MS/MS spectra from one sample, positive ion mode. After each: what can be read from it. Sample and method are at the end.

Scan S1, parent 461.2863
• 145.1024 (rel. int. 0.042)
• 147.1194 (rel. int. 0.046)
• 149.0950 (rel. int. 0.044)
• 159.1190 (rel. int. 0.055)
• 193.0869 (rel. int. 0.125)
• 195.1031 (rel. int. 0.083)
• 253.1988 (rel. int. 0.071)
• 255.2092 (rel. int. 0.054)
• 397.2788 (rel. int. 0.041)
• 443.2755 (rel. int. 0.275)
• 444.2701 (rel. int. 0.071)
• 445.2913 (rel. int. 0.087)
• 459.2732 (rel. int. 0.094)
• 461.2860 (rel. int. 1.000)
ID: C25H42NaO6+; most likely C25H42O6 as [M+Na]+. No structure assigned. Likely class: Steroids and steroid derivatives. This ion alone may not settle the call. Confidence 0.84. It comes off at 5.0 min.
Peak assignments: m/z 145.1024 C11H13+ | m/z 193.0869 C11H13O3+ | m/z 195.1031 C11H15O3+ | m/z 443.2755 C25H40NaO5+ (loss of H2O) | m/z 461.2860 C25H42NaO6+ precursor

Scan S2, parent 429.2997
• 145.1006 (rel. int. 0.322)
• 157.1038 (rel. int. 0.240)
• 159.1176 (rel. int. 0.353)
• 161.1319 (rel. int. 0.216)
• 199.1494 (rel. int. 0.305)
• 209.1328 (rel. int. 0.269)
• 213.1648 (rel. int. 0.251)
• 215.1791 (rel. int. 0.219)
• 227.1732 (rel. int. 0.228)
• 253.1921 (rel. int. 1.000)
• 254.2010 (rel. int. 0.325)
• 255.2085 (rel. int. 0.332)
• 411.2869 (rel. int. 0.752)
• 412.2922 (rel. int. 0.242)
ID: Ion formula C27H41O4+; adduct and structure open. Likely class: Steroids and steroid derivatives. Confidence 1.00. It comes off at 5.0 min.
Peak assignments: m/z 145.1006 C11H13+ | m/z 159.1176 C12H15+ | m/z 161.1319 C12H17+ | m/z 199.1494 C15H19+ | m/z 209.1328 C16H17+ | m/z 213.1648 C16H21+ | m/z 215.1791 C16H23+ | m/z 255.2085 C19H27+ | m/z 411.2869 C27H39O3+ (loss of H2O)

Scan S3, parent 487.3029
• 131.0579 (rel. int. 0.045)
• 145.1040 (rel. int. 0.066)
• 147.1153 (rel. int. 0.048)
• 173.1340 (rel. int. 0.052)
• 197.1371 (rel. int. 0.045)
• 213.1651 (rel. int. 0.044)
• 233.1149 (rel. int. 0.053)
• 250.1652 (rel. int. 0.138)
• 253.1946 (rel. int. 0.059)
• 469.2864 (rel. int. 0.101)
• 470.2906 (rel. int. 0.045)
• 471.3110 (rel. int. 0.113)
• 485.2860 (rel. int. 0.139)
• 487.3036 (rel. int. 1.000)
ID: No confident match or formula. It comes off at 5.1 min.

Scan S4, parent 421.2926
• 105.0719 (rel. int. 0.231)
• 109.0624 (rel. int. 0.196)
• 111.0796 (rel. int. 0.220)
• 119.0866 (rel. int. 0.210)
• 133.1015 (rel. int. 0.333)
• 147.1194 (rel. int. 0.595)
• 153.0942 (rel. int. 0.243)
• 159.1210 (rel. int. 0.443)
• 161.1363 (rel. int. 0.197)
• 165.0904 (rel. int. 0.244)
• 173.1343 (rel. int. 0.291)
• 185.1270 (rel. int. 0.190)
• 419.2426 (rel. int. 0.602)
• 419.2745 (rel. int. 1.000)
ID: Tentative composition C25H41O5+. Much of the strong signal is not assigned to this ion. It comes off at 5.1 min.

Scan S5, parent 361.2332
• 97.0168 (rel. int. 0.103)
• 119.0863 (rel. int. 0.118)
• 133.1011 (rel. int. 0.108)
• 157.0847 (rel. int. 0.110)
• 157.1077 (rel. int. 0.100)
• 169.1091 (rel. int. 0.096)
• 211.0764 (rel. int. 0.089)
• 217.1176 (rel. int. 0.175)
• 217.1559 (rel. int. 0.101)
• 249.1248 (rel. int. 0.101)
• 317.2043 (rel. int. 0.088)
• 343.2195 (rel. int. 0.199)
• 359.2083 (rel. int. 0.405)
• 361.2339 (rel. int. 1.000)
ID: Tentative composition C20H34NaO4+. This ion alone may not settle the call. It comes off at 5.1 min.

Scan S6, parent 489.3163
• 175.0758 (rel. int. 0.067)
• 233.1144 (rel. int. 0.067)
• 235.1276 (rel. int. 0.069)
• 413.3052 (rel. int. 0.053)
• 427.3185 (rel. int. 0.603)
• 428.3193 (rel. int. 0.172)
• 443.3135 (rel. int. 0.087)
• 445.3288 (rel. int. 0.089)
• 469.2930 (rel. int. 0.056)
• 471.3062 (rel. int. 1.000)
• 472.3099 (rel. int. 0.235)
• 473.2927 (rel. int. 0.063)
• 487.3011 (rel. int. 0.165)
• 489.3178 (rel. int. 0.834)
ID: C27H46NaO6+; most likely C27H46O6 as [M+Na]+. No structure assigned. Likely class: Steroids and steroid derivatives. Confidence 0.94. It comes off at 5.2 min.
Peak assignments: m/z 175.0758 C11H11O2+ | m/z 233.1144 C12H18NaO3+ | m/z 427.3185 C26H44NaO3+ (loss of CH2O3) | m/z 443.3135 C26H44NaO4+ (loss of CH2O2) | m/z 445.3288 C26H46NaO4+ (loss of CO2) | m/z 471.3062 C27H44NaO5+ (loss of H2O) | m/z 489.3178 C27H46NaO6+ precursor
Candidates for C27H46O6 [M+Na]+, with the chance of each: CC(CCC(O)C(C)C(=O)O)C1CCC2C3C(O)CC4CC(O)CCC4(C)C3CC(O)C12C, p=7% | CC(CCCC(C)(O)C(=O)O)C1CCC2C3C(O)CC4CC(O)CCC4(C)C3CC(O)C12C, p=5% | something else, p=88%

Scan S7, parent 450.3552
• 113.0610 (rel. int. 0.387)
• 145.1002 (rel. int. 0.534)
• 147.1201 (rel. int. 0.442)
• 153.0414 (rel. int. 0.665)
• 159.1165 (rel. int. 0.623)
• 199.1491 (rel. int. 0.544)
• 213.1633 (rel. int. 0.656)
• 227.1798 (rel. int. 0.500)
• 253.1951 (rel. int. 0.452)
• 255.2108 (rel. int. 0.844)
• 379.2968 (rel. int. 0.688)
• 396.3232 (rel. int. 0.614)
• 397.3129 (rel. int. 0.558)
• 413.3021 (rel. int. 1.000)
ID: Ion formula C27H48NO4+; adduct and structure open. This scan alone may not settle the call. Confidence 0.95. It comes off at 5.2 min.
Peak assignments: m/z 113.0610 C6H9O2+ | m/z 145.1002 C11H13+ | m/z 159.1165 C12H15+ | m/z 199.1491 C15H19+ | m/z 213.1633 C16H21+ | m/z 227.1798 C17H23+ | m/z 379.2968 C27H39O+ (loss of H9NO3) | m/z 396.3232 C27H42NO+ (loss of 3 H2O) | m/z 397.3129 C27H41O2+ (loss of 2 H2O + NH3)

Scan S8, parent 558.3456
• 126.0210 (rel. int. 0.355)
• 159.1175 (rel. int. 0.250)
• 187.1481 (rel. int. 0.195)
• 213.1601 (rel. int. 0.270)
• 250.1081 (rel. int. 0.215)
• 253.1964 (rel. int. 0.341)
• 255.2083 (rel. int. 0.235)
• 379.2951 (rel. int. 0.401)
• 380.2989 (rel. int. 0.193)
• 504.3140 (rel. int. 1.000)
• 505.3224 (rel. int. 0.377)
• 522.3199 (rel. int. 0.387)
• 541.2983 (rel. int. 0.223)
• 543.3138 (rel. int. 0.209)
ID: C29H52NO7S+; most likely C29H51NO7S as [M+H]+. No structure assigned. Likely class: Steroids and steroid derivatives. Confidence 0.82. It comes off at 5.2 min.
Peak assignments: m/z 126.0210 C2H8NO3S+ | m/z 159.1175 C12H15+ | m/z 187.1481 C14H19+ | m/z 255.2083 C19H27+ | m/z 504.3140 C29H46NO4S+ (loss of 3 H2O) | m/z 522.3199 C29H48NO5S+ (loss of 2 H2O)
Candidates for C29H51NO7S [M+H]+, with the chance of each: CC(CCCC(C)C1CCC2C3C(O)CC4CC(O)CCC4(C)C3CC(O)C12C)C(=O)NCCS(=O)(=O)O, p=7% | CC(CCCC(C)C1CCC2C3C(O)CC4CC(O)CC(O)C4(C)C3CCC12C)C(=O)NCCS(=O)(=O)O, p=4% | something else, p=89%

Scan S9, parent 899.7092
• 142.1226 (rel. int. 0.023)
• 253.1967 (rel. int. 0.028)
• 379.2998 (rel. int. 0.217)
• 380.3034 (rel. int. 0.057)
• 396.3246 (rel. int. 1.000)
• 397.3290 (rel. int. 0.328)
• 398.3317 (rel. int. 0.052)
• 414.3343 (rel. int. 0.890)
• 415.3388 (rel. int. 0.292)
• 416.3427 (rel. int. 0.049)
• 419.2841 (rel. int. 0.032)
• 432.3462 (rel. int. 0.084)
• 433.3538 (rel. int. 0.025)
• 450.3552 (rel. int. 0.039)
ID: C54H95N2O8+; most likely C27H47NO4 as [2M+H]+. No structure assigned. Likely class: Steroids and steroid derivatives. This ion alone may not settle the call. Confidence 0.83. It comes off at 5.3 min.
Peak assignments: m/z 379.2998 C27H39O+ | m/z 396.3246 C27H42NO+ | m/z 414.3343 C27H44NO2+ | m/z 432.3462 C27H46NO3+

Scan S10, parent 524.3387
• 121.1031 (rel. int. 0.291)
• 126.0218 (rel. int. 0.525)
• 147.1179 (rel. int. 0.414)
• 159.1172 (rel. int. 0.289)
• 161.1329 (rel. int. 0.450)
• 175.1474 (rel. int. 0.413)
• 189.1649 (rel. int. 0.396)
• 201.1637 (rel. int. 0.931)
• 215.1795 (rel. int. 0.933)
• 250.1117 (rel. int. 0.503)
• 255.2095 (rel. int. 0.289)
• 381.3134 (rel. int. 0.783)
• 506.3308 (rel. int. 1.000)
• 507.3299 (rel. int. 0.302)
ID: [M+H-H2O]+ of C29H51NO6S; a weak lead is 3alpha,7alpha-dihydroxy-5beta-cholestan-26-oyl taurine, CC(CCCC(C)C1CCC2C3C(O)CC4CC(O)CCC4(C)C3CCC12C)C(=O)NCCS(=O)(=O)O or something close to it. Likely class: Steroids and steroid derivatives. Confidence 0.51. It comes off at 5.4 min.
Peak assignments: m/z 126.0218 C2H8NO3S+ | m/z 147.1179 C11H15+ | m/z 159.1172 C12H15+ | m/z 161.1329 C12H17+ | m/z 175.1474 C13H19+ | m/z 189.1649 C14H21+ | m/z 201.1637 C15H21+ | m/z 215.1795 C16H23+ | m/z 250.1117 C10H20NO4S+ | m/z 255.2095 C19H27+ | m/z 381.3134 C27H41O+ | m/z 506.3308 C29H48NO4S+ (loss of H2O)
Candidates for C29H51NO6S [M+H-H2O]+, with the chance of each: 3alpha,7alpha-dihydroxy-5beta-cholestan-26-oyl taurine, CC(CCCC(C)C1CCC2C3C(O)CC4CC(O)CCC4(C)C3CCC12C)C(=O)NCCS(=O)(=O)O, p=41% | something else, p=59%

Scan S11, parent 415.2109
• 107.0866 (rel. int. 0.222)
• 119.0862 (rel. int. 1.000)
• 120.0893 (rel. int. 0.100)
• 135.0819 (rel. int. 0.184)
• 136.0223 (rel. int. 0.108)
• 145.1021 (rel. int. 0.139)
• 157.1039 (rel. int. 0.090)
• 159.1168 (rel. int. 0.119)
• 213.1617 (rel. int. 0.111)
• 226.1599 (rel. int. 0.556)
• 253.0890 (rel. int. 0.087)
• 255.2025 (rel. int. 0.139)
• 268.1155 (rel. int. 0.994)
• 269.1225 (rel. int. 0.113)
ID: Ion formula C24H31O6+; adduct and structure open. This scan alone may not settle the call. It comes off at 5.4 min.

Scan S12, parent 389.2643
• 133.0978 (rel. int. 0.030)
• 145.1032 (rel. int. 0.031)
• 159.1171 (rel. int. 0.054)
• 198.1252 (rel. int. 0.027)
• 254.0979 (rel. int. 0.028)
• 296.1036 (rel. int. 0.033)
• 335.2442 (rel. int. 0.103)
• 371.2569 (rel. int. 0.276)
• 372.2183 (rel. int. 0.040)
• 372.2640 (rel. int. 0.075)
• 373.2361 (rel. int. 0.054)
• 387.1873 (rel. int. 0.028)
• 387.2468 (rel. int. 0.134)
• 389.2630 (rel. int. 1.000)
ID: Neutral losses: H2O to 371.2569. Ranked ion formulas (unconfirmed): C19H37N2O6+ (score 0.63, explains 65%). Top candidate: [M+H]+ of C19H36N2O6. Under C19H37N2O6+: fragments: 373.2361 C18H33N2O6+, 371.2569 C19H35N2O5+, 335.2442 C17H35O6+, 159.1171 C12H15+, 133.0978 C5H13N2O2+. It comes off at 5.4 min.

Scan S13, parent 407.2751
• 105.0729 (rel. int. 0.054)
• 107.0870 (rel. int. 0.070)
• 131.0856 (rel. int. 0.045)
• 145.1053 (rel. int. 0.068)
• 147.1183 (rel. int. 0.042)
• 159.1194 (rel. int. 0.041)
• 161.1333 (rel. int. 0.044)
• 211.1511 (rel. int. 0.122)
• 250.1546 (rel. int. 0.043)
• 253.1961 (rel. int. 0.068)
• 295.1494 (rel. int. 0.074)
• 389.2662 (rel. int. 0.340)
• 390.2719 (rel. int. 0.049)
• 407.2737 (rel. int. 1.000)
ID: Neutral losses: H2O to 389.2662. Low-mass fragments fit 131.0856 C10H11+. It comes off at 5.6 min.

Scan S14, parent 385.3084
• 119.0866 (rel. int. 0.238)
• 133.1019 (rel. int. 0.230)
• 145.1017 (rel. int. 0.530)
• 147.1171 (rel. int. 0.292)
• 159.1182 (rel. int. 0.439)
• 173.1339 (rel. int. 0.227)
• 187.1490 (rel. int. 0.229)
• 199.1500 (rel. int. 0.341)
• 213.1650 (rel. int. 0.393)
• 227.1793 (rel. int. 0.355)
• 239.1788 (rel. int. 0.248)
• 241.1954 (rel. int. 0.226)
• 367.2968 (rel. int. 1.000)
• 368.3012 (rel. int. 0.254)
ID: C26H41O2+; most likely C26H44O4 as [M+H-2H2O]+. No structure assigned. Likely class: Steroids and steroid derivatives. Confidence 0.80. It comes off at 5.7 min.
Peak assignments: m/z 119.0866 C9H11+ | m/z 133.1019 C10H13+ | m/z 145.1017 C11H13+ | m/z 147.1171 C11H15+ | m/z 173.1339 C13H17+ | m/z 187.1490 C14H19+ | m/z 213.1650 C16H21+ | m/z 227.1793 C17H23+ | m/z 239.1788 C18H23+ | m/z 241.1954 C18H25+ | m/z 367.2968 C26H39O+ (loss of H2O)
Candidates for C26H44O4 [M+H-2H2O]+, with the chance of each: CCC(=O)CCC(C)C1CCC2C3C(O)CC4CC(O)CCC4(C)C3CC(O)C12C, p=6% | CC(=O)CCCC(C)C1CCC2C3C(O)CC4CC(O)CCC4(C)C3CC(O)C12C (in silico), p=4% | something else, p=90%

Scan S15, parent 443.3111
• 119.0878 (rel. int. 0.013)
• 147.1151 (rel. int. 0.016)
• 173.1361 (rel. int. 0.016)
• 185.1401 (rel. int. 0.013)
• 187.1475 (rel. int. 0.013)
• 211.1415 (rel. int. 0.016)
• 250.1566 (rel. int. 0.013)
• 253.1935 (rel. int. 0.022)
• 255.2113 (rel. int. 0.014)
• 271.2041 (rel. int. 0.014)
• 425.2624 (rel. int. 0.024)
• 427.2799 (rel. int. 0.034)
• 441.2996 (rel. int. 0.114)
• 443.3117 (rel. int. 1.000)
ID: Tentative composition C28H43O4+. This scan alone may not settle the call. It comes off at 5.7 min.

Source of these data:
Source given for the study: animalia
Mass spectrometer: maXis
Preparation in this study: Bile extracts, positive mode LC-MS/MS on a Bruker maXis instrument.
Material: bile
Method: positive mode LC-MS/MS, maXis
Data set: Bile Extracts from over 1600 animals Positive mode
